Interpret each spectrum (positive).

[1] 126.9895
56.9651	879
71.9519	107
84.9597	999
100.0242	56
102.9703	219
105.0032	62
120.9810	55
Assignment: Reads as inorganic or metal-containing ion. Confidence 0.80. RT 1.1 min.

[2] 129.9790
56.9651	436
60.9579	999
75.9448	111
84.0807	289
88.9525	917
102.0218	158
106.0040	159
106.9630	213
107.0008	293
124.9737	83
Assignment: Probably not a sample metabolite as such: nickel adduct ion, NiC3H6NO+. This scan alone may not settle the call. Confidence 0.80. RT 1.1 min.

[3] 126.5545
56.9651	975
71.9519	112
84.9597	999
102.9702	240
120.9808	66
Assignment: Reads as inorganic or metal-containing ion. Confidence 0.80. RT 1.1 min.

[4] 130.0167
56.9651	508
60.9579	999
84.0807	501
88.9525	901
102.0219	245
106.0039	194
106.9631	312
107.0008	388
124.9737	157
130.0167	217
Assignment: Mass differences fit CO to 102.0219. RT 1.1 min.

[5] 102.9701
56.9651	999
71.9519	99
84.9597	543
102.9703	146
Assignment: Reads as inorganic or metal-containing ion. Confidence 0.80. RT 1.1 min.

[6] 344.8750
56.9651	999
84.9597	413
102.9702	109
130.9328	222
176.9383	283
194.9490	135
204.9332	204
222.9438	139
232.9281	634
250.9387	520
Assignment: Reads as inorganic or metal-containing ion. Confidence 0.80. RT 1.1 min.

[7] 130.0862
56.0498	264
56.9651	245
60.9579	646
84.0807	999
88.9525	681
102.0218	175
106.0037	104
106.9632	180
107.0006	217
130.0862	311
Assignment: [M+H]+ of C6H11NO2, probably Pipecolic acid, O=C(O)C1CCCCN1. Much of the strong signal is not assigned to this ion. RT 1.1 min.

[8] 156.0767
56.0498	151	C3H6N+
56.9651	475
57.0702	137	C4H9+
74.9309	78
82.0525	145
83.0603	365	C4H7N2+
93.0447	175	C5H5N2+
95.0604	76	C5H7N2+
110.0712	999	C5H8N3+ histidine immonium
156.0766	217	C6H10N3O2+ (precursor)
Assignment: [M+H]+ of C6H9N3O2, probably histidine, NC(Cc1c[nH]cn1)C(=O)O. Class: Carboxylic acids and derivatives. Confidence 0.90. RT 1.1 min.
Structure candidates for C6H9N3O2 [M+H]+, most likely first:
  histidine, NC(Cc1c[nH]cn1)C(=O)O, p=0.90
  other, p=0.10

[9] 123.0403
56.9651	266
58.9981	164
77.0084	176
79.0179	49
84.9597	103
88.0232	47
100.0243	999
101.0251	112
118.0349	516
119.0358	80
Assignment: Probably not a sample metabolite as such: magnesium adduct ion, MgC4H7N2O+. Confidence 0.54. RT 1.1 min.

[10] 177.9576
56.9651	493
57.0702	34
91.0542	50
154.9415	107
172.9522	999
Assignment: Reads as inorganic or metal-containing ion. Confidence 0.80. RT 1.1 min.

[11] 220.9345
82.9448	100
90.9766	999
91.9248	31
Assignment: Reads as inorganic or metal-containing ion. Confidence 0.65. RT 1.1 min.

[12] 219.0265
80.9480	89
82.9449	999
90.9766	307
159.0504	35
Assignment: Reads as inorganic or metal-containing ion. This scan alone may not settle the call. Confidence 0.78. RT 1.2 min.

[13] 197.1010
80.9479	780
91.9230	45
137.0684	444	C5H10N2NaO+
138.0526	642	C5H9NNaO2+
162.0638	122
179.0904	999	C6H12N4NaO+
180.0745	300	C6H11N3NaO2+
180.0916	40
197.1013	426	C6H14N4NaO2+ (precursor)
Assignment: [M+Na]+ of C6H14N4O2, probably Arginine, NC(N)=NCCCC(N)C(=O)O. Class: Carboxylic acids and derivatives. Confidence 0.77. RT 1.2 min.
Structure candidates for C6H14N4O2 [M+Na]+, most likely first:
  Arginine, NC(N)=NCCCC(N)C(=O)O, p=0.77
  other, p=0.23

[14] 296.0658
56.0498	107	C3H6N+
86.0963	199	C5H12N+
90.9765	32
96.9221	51
98.9192	33
104.1070	999	C5H14NO+ choline
105.1101	32
112.8956	222
236.9924	294	C5H11KO6P+
296.0659	791	C8H20KNO6P+ (precursor)
Assignment: [M+K]+ of C8H20NO6P, probably Glycero-3-phosphocholine, C[N+](C)(C)CCOP(=O)([O-])OCC(O)CO. Confidence 0.77. RT 1.2 min.
Structure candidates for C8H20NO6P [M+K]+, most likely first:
  Glycero-3-phosphocholine, C[N+](C)(C)CCOP(=O)([O-])OCC(O)CO, p=0.77
  other, p=0.23

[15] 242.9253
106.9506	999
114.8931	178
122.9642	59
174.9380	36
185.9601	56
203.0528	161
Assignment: Reads as inorganic or metal-containing ion. Confidence 0.80. RT 1.2 min.

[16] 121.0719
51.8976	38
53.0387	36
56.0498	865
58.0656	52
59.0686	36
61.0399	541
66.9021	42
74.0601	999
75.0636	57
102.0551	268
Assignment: Tentative composition C2H9N4O2+. RT 1.3 min.

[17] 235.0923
56.0498	999	C3H6N+
58.0654	39
74.0601	82	C3H8NO+
86.0599	140	C4H8NO+
102.0550	752	C4H8NO2+
132.0660	128	C5H10NO3+
160.0605	249	C6H10NO4+
189.0873	176	C7H13N2O4+
217.0812	154	C8H13N2O5+
235.0925	381	C8H15N2O6+ (precursor)
Assignment: [M+H]+ of C8H14N2O6, probably Ethylenediaminetriacetic acid, O=C(O)CNCCN(CC(=O)O)CC(=O)O. Class: Carboxylic acids and derivatives. Confidence 0.71. RT 1.3 min.
Structure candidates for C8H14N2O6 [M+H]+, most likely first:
  Ethylenediaminetriacetic acid, O=C(O)CNCCN(CC(=O)O)CC(=O)O, p=0.71
  other, p=0.29

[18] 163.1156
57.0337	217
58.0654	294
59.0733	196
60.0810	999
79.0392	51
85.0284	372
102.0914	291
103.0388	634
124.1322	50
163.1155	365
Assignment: Ion formula C7H16NO3+; adduct and structure open. Class: Organonitrogen compounds. The selected precursor is its M+1 isotope peak. Confidence 0.98. RT 1.3 min.

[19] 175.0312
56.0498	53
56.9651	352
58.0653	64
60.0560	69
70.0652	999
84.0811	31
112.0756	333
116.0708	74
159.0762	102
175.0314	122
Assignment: No annotation. RT 1.3 min.

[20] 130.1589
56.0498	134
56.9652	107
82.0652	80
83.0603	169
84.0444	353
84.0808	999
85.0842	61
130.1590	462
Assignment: Tentative composition C8H20N+. This spectrum alone may not be enough to confirm it. Much of the strong signal is not assigned to this ion. RT 1.3 min.

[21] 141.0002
50.0155	353	C4H2+•
51.0233	619	C4H3+
53.0390	413	C4H5+
56.9651	155
72.9372	83
77.0386	130	C6H5+
95.0492	999
95.0595	136
96.0526	72
105.0447	195
Assignment: Ion formula C6H5O2S+; adduct and structure open. Class: Benzene and substituted derivatives. Confidence 1.00. RT 1.3 min.

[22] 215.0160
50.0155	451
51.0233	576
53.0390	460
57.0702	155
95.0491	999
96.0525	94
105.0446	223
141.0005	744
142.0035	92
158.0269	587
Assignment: Small ions: 51.0233 C4H3+. RT 1.3 min.

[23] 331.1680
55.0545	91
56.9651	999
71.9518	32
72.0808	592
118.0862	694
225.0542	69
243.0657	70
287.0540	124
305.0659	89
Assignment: Small ions: 118.0862 C5H12NO2+, 72.0808 C4H10N+, 55.0545 C4H7+. RT 1.4 min.

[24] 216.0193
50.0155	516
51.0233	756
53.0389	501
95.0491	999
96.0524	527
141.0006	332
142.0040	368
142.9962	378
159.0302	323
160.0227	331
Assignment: Small ions: 53.0389 C4H5+, 51.0233 C4H3+. RT 1.4 min.

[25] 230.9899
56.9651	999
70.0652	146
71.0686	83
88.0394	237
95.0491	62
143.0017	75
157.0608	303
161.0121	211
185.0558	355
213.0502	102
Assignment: No annotation. RT 1.4 min.

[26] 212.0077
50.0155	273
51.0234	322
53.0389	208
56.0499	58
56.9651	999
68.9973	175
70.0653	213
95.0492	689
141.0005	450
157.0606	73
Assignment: No annotation. RT 1.4 min.

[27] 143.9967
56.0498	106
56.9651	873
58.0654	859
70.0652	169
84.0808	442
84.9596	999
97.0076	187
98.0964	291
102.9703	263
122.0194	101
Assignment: Unknown. RT 1.4 min.

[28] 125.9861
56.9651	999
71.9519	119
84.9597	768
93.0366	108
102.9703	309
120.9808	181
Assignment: Reads as inorganic or metal-containing ion. Confidence 0.80. RT 1.4 min.

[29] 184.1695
55.0181	52	C3H3O+
55.0545	172	C4H7+
56.9651	195
57.0701	105	C4H9+
69.0699	119	C5H9+
83.0855	74	C6H11+
84.9595	135
142.0247	56
162.0069	57
184.1696	999	C11H22NO+ (precursor)
Assignment: Tentative composition C11H22NO+. Confidence 0.67. RT 1.4 min.

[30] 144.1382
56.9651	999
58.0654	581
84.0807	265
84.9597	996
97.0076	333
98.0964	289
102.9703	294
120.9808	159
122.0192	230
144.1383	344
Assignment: Tentative composition C8H18NO+. This spectrum alone may not be enough to confirm it. RT 1.4 min.

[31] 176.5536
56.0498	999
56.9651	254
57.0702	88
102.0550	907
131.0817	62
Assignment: Unknown. RT 1.4 min.

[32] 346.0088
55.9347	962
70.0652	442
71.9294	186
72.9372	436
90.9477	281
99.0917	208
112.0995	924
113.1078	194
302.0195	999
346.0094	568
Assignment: Probably not a sample metabolite as such: iron adduct ion, FeC10H14N2O8+. Confidence 0.67. RT 1.4 min.

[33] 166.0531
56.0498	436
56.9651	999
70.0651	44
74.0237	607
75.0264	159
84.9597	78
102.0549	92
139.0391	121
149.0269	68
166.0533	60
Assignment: Ion formula C5H12NO3S+; adduct and structure open. RT 1.4 min.

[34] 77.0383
50.0155	439	C4H2+•
51.0234	999	C4H3+
52.0267	36
53.0026	86
53.0389	158
55.9347	74
56.9651	182
77.0387	195	C6H5+ (precursor)
Assignment: Tentatively Phenol, Oc1ccccc1 (C6H6O, [M+H-H2O]+). Confidence 0.68. RT 1.4 min.
Structure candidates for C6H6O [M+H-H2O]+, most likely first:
  Phenol, Oc1ccccc1, p=0.68
  other, p=0.32

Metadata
Sample origin: Homo sapiens
Acquired on: Q Exactive
Study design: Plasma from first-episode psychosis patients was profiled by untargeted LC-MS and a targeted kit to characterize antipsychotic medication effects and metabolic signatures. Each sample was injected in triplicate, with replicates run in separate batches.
Clinical group: first episode psychosis
Material: plasma
Data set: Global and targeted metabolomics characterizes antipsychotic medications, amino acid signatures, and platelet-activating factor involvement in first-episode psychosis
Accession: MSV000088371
